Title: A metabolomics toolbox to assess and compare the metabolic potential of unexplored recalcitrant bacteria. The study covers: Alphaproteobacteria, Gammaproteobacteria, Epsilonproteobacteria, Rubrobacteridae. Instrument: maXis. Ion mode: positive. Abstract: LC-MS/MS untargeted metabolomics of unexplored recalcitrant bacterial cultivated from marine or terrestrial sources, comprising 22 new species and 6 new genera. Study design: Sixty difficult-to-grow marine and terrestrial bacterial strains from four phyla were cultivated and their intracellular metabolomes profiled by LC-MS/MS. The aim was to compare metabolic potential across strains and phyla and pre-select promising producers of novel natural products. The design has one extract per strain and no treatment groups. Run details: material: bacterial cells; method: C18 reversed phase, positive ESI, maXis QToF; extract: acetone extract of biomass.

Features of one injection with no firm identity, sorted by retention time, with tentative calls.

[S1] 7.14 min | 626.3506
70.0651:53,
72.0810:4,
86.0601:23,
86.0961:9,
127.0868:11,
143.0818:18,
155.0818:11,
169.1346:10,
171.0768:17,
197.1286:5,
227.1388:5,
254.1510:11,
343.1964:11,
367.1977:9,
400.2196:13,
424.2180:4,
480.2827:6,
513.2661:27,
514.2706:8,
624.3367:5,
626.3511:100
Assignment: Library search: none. No formula scored well. Fragments with one fitting formula: 169.1346 C9H17N2O+, 86.0961 C5H12N+, 86.0601 C4H8NO+, 72.0810 C4H10N+, 70.0651 C4H8N+.

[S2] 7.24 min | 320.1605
70.0650:82 C4H8N+,
71.0682:4,
120.0813:6 C8H10N+,
127.0866:100 C6H11N2O+,
128.0708:2,
128.0898:7,
155.0816:50 C7H11N2O2+,
156.0846:4,
166.0857:2,
263.1394:28 C14H19N2O3+ loss of C2H3NO,
264.1425:5,
303.1344:3,
320.1607:3 precursor
Assignment: [M+H]+ of C16H21N3O4; probably Gly-Pro-Phe, NCC(=O)N1CCCC1C(=O)NC(Cc1ccccc1)C(=O)O or a near isomer.
Structure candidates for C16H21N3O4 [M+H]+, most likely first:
Gly-Pro-Phe, NCC(=O)N1CCCC1C(=O)NC(Cc1ccccc1)C(=O)O, p=78%
something else, p=22%

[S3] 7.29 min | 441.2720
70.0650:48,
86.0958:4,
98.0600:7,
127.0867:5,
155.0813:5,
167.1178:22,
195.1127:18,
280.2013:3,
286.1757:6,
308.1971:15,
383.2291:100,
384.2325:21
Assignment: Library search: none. Ranked ion formulas (unconfirmed): C21H37N4O6+ (90% of fragment height). Fragments with one fitting formula: 70.0650 C4H8N+.
